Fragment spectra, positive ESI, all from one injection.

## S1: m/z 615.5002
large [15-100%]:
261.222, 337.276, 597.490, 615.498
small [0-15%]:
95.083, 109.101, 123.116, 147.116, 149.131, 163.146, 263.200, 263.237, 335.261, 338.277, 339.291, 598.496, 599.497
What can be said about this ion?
The ion is C39H67O5+. Likely class: Glycerolipids. Confidence 0.99. Retention 10.4 min.
Assigned peaks: 109.101: C8H13+ | 123.116: C9H15+ | 147.116: C11H15+ | 149.131: C11H17+ | 163.146: C12H19+ | 261.222: C18H29O+ | 263.200: C17H27O2+ | 263.237: C18H31O+ | 615.498: C39H67O5+ precursor

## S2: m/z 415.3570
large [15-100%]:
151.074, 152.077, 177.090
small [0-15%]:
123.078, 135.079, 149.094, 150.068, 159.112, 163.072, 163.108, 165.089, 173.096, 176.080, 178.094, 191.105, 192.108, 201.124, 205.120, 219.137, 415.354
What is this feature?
Tentative composition C28H47O2+. Likely class: Prenol lipids. Confidence 0.87. Retention 10.3 min.
Assigned peaks: 123.078: C8H11O+ | 151.074: C9H11O2+ | 165.089: C10H13O2+ | 177.090: C11H13O2+ | 191.105: C12H15O2+ | 205.120: C13H17O2+ | 415.354: C28H47O2+ precursor
Ranked candidates for C28H46O2 [M+H]+: CC(C)=CCCC(C)CCCC(C)CCCC1(C)CCc2cc(O)c(C)c(C)c2O1 (28%) | CC(C)=CCCC(C)CCCC(C)CCCC1(C)CCc2c(C)c(O)cc(C)c2O1 (13%) | other (59%)

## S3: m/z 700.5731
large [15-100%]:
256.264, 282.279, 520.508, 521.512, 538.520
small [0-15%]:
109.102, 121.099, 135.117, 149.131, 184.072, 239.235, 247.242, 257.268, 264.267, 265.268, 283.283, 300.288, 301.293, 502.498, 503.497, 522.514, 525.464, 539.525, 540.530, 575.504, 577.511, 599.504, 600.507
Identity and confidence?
Tentatively the lipid HexCer 34:1;O2 (C40H77NO8, [M+H]+). Confidence 0.64. Retention 10.3 min.
Assigned peaks: 121.099: C9H13+ | 256.264: C16H34NO+ | 264.267: C18H34N+ | 282.279: C18H36NO+ | 300.288: C18H38NO2+ | 502.498: C34H64NO+ | 520.508: C34H66NO2+

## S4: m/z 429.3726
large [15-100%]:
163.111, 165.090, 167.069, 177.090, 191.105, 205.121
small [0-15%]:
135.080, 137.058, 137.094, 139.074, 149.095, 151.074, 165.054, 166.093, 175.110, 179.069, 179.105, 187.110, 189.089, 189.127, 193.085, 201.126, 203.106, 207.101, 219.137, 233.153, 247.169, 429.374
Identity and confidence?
Ion C29H49O2+, likely [M+H]+ of C29H48O2; structure open. Likely class: Prenol lipids. Confidence 0.71. Retention 10.6 min.
Assigned peaks: 135.080: C9H11O+ | 137.058: C8H9O2+ | 137.094: C9H13O+ | 149.095: C10H13O+ | 151.074: C9H11O2+ | 163.111: C11H15O+ | 165.090: C10H13O2+ | 175.110: C12H15O+ | 177.090: C11H13O2+ | 179.105: C11H15O2+ | 191.105: C12H15O2+ | 201.126: C14H17O+ | 203.106: C13H15O2+ | 205.121: C13H17O2+ | 219.137: C14H19O2+ | 233.153: C15H21O2+ | 429.374: C29H49O2+ precursor
Ranked candidates for C29H48O2 [M+H]+: C=C(C)CCCC(C)CCCC(C)CCCC1(C)CCc2c(C)c(O)c(C)c(C)c2O1 (30%) | C=C(C)C(CCC(C)CCCC(C)C)CCC1(C)CCc2c(C)c(O)c(C)c(C)c2O1 (3%) | other (67%)

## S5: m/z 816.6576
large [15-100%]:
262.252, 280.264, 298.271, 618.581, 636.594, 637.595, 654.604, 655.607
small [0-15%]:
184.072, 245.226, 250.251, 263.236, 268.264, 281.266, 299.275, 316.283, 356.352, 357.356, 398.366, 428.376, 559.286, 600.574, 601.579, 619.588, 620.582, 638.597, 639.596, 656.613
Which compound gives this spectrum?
The ion is C46H90NO10+. Likely class: Sphingolipids. A better scan would help confirm this. Confidence 0.97. Retention 11.3 min.
Assigned peaks: 245.226: C18H29+ | 262.252: C18H32N+ | 263.236: C18H31O+ | 280.264: C18H34NO+ | 298.271: C18H36NO2+ | 316.283: C18H38NO3+ | 356.352: C22H46NO2+ | 618.581: C40H76NO3+

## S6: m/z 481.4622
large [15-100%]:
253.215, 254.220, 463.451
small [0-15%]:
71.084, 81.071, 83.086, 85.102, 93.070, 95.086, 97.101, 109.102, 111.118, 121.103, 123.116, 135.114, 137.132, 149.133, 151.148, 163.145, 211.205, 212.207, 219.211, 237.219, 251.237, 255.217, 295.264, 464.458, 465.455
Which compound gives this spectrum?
Ion C31H61O3+, likely [M+H]+ of C31H60O3; structure open. Likely class: Fatty Acyls. Confidence 0.99. Retention 11.6 min.
Assigned peaks: 95.086: C7H11+ | 109.102: C8H13+ | 123.116: C9H15+ | 211.205: C14H27O+ | 237.219: C16H29O+ | 253.215: C16H29O2+ | 463.451: C31H59O2+
Ranked candidates for C31H60O3 [M+H]+: 25-hydroxyhentriacontane-14,16-dione, CCCCCCCCCCCCCC(=O)CC(=O)CCCCCCCCC(O)CCCCCC (8%) | CCCCCCCCCCCCCC(=O)CC(=O)CCCCCCCCCCCC(O)CCC (in silico) (3%) | other (89%)

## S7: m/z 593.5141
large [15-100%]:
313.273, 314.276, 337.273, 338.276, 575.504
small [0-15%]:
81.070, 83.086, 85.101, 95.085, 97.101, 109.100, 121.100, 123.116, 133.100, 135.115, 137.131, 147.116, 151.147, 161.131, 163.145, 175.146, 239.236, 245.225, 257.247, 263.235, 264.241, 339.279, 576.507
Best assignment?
Tentative composition C37H69O5+. Retention 10.6 min.
Assigned peaks: 81.070: C6H9+ | 95.085: C7H11+ | 109.100: C8H13+ | 123.116: C9H15+ | 239.236: C16H31O+ | 245.225: C18H29+ | 257.247: C16H33O2+ | 263.235: C18H31O+ | 313.273: C19H37O3+ | 337.273: C21H37O3+

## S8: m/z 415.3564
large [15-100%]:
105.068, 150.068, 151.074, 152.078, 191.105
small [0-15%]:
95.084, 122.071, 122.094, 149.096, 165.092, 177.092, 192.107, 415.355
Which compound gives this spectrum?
Tentative composition C28H47O2+. Likely class: Prenol lipids. Confidence 0.87. Retention 10.4 min.
Assigned peaks: 105.068: C8H9+ | 151.074: C9H11O2+ | 191.105: C12H15O2+ | 415.355: C28H47O2+ precursor
Ranked candidates for C28H46O2 [M+H]+: CC(C)=CCCC(C)CCCC(C)CCCC1(C)CCc2cc(O)c(C)c(C)c2O1 (28%) | CC(C)=CCCC(C)CCCC(C)CCCC1(C)CCc2c(C)c(O)cc(C)c2O1 (13%) | other (59%)

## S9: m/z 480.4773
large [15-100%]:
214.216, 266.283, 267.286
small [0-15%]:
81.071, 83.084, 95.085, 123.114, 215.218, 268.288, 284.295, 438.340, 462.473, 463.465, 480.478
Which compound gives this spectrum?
Likely the lipid Cer 31:0;O2 (C31H63NO3, [M+H-H2O]+). Confidence 0.75. Retention 10.8 min.
Assigned peaks: 95.085: C7H11+ | 214.216: C13H28NO+ | 266.283: C18H36N+ | 284.295: C18H38NO+ | 480.478: C31H62NO2+ precursor

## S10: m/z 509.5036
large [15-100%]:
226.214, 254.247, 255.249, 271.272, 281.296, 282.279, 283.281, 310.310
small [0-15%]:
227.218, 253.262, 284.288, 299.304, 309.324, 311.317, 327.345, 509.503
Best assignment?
[M+H]+ of C32H64N2O2; a weak lead is N-[2-(tetradecanoylamino)ethyl]hexadecanamide, CCCCCCCCCCCCCCCC(=O)NCCNC(=O)CCCCCCCCCCCCC or something close to it. Likely class: Fatty Acyls. Confidence 0.50. Retention 11.2 min.
Assigned peaks: 226.214: C14H28NO+ | 253.262: C16H33N2+ | 254.247: C16H32NO+ | 271.272: C16H35N2O+ | 282.279: C18H36NO+ | 299.304: C18H39N2O+ | 309.324: C20H41N2+ | 310.310: C20H40NO+ | 509.503: C32H65N2O2+ precursor
Ranked candidates for C32H64N2O2 [M+H]+: N-[2-(tetradecanoylamino)ethyl]hexadecanamide, CCCCCCCCCCCCCCCC(=O)NCCNC(=O)CCCCCCCCCCCCC (50%) | other (50%)

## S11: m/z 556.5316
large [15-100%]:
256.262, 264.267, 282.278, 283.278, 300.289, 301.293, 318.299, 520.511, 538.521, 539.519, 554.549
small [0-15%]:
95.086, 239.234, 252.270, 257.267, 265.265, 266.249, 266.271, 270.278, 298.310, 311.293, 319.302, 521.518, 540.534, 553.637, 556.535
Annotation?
The ion is C34H70NO4+. Likely class: Sphingolipids. Confidence 1.00. Retention 10.9 min.
Assigned peaks: 239.234: C16H31O+ | 256.262: C16H34NO+ | 264.267: C18H34N+ | 270.278: C17H36NO+ | 282.278: C18H36NO+ | 298.310: C19H40NO+ | 300.289: C18H38NO2+ | 311.293: C20H39O2+ | 318.299: C18H40NO3+

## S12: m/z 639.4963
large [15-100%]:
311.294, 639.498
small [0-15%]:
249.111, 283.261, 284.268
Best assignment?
Tentative composition C41H67O5+. Retention 11.5 min.
Assigned peaks: 249.111: C14H17O4+ | 283.261: C18H35O2+ | 311.294: C20H39O2+ | 639.498: C41H67O5+ precursor

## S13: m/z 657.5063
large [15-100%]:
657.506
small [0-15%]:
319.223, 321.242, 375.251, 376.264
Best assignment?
Tentative composition C39H70NaO6+. Retention 11.1 min.
Assigned peaks: 321.242: C20H33O3+ | 657.506: C39H70NaO6+ precursor

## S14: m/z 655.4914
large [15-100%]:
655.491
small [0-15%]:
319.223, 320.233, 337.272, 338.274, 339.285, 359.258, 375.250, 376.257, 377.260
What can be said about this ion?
Ion C39H68NaO6+, likely [M+Na]+ of C39H68O6; structure open. Confidence 0.78. Retention 10.8 min.
Assigned peaks: 337.272: C21H37O3+ | 359.258: C23H35O3+ | 655.491: C39H68NaO6+ precursor

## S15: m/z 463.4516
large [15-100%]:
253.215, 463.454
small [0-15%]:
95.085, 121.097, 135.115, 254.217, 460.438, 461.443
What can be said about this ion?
Tentative composition C31H59O2+. This ion alone may not settle the call. Confidence 0.89. Retention 11.6 min.
Assigned peaks: 95.085: C7H11+ | 135.115: C10H15+ | 253.215: C16H29O2+

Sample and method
Source given for the study: food metagenome
Instrument: maXis
Run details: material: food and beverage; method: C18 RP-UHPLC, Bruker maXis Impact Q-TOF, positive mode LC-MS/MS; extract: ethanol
Project: Global Foodomics dataset 3500
